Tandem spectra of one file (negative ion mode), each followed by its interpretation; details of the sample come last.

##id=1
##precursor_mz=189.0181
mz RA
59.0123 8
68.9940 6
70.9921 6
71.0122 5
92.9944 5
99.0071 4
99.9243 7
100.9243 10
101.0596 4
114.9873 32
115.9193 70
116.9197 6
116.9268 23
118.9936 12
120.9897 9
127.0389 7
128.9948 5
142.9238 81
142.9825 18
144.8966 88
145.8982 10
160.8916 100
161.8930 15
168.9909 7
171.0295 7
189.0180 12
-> Likely inorganic or metal-containing ion. (p = 0.80). Elutes at 0.6 min. CE 40.

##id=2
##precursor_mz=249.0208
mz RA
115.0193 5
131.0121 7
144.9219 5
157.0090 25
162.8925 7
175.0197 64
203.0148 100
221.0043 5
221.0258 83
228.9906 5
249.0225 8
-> Likely calcium adduct ion: CaC8H14O4Cl-. (p = 0.71). Elutes at 0.6 min. CE 40.

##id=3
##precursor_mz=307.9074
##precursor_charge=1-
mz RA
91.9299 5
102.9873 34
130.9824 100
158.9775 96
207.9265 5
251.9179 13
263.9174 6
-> Likely inorganic or metal-containing ion. (p = 0.80). Elutes at 0.6 min. CE 40.

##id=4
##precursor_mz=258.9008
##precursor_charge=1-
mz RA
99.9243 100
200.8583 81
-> Likely inorganic or metal-containing ion. (p = 0.80). Elutes at 0.6 min. CE 40.

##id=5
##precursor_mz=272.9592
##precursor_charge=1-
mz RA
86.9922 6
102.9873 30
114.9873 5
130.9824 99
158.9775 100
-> Likely inorganic or metal-containing ion. (p = 0.80). Elutes at 0.6 min. CE 40.

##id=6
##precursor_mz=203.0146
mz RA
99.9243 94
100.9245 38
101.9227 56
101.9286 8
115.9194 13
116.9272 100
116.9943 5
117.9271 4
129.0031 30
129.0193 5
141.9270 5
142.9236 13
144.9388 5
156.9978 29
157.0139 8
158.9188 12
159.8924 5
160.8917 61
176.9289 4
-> Likely inorganic or metal-containing ion. (p = 0.80) The spectrum may be mixed. Elutes at 0.6 min. CE 40.

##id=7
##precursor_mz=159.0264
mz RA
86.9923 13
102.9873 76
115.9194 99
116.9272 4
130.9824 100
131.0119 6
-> Likely inorganic or metal-containing ion. (p = 0.80) The spectrum may be mixed. Elutes at 0.6 min. CE 40.

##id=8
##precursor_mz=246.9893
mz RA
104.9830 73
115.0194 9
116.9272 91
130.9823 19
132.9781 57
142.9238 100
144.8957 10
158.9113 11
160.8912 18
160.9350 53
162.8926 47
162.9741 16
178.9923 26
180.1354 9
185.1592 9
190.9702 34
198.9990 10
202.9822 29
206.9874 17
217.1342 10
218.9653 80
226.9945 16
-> Likely inorganic or metal-containing ion. (p = 0.80) The spectrum may be mixed. Elutes at 0.6 min. CE 40.

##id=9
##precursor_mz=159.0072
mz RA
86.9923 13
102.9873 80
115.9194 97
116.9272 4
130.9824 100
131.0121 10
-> Likely inorganic or metal-containing ion. (p = 0.80) The spectrum may be mixed. Elutes at 0.6 min. CE 40.

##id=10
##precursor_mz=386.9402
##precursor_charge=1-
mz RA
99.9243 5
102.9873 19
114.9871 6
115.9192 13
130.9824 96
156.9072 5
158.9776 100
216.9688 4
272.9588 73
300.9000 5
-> Likely inorganic or metal-containing ion. (p = 0.80). Elutes at 0.6 min. CE 40.

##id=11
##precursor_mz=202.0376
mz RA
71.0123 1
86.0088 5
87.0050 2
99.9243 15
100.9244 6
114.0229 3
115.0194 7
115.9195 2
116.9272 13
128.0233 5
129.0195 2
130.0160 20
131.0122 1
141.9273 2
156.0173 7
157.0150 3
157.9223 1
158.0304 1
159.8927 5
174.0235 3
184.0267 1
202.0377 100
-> Likely inorganic or metal-containing ion. A better scan would help confirm this. (p = 0.78). Elutes at 0.6 min. CE 40.

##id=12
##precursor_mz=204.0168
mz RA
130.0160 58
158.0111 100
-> Likely metal adduct ion. (p = 0.64). Elutes at 0.6 min. CE 40.

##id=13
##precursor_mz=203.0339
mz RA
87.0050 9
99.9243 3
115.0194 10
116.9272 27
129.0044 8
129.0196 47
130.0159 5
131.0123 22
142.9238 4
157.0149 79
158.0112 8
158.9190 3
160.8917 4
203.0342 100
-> Likely inorganic or metal-containing ion. A better scan would help confirm this. (p = 0.78) The spectrum may be mixed. Elutes at 0.6 min. CE 40.

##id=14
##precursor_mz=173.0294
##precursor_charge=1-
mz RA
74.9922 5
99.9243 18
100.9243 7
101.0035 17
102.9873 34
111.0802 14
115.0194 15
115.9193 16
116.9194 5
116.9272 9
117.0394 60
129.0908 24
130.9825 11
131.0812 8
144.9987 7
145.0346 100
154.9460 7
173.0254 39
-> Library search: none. No formula scored well. Precursor loses CO to 145.0346, C3H6 to 130.9825. Elutes at 0.6 min. CE 40.

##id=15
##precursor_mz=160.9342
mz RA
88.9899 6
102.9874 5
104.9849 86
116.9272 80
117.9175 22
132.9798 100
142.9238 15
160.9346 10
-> Likely inorganic or metal-containing ion. (p = 0.80) The spectrum may be mixed. Elutes at 0.6 min. CE 40.

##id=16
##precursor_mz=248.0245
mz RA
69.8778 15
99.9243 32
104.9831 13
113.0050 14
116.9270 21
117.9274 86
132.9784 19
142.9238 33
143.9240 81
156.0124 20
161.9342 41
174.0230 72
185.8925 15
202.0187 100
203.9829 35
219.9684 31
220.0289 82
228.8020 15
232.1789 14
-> Likely inorganic or metal-containing ion. (p = 0.65). Elutes at 0.6 min. CE 40.

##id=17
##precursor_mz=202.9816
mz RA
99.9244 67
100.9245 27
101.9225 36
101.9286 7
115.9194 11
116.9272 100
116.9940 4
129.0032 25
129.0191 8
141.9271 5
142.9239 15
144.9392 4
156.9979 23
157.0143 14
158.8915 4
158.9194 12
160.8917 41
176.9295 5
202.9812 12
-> Likely inorganic or metal-containing ion. (p = 0.80) The spectrum may be mixed. Elutes at 0.6 min. CE 40.

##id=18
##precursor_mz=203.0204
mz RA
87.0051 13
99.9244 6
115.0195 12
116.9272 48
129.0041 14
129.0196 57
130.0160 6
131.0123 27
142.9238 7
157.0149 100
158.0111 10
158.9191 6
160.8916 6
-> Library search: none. No formula scored well. Precursor loses CH2O2 to 157.0149, C2H2O3 to 129.0196. The spectrum may be mixed. Elutes at 0.6 min. CE 40.

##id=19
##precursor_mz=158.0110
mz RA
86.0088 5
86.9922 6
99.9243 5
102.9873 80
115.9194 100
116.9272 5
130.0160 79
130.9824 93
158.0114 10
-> Likely inorganic or metal-containing ion. A better scan would help confirm this. (p = 0.78). Elutes at 0.6 min. CE 40.

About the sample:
Source: Mus musculus
MS platform: Thermo Q Exactive Plus Orbitrap
Treatment: sham surgery (control)
Time: 2 weeks post-surgery
Genotype: Fgf21 floxed control (wild type)
Material: heart
Method: negative ion mode, reversed phase C18
Title: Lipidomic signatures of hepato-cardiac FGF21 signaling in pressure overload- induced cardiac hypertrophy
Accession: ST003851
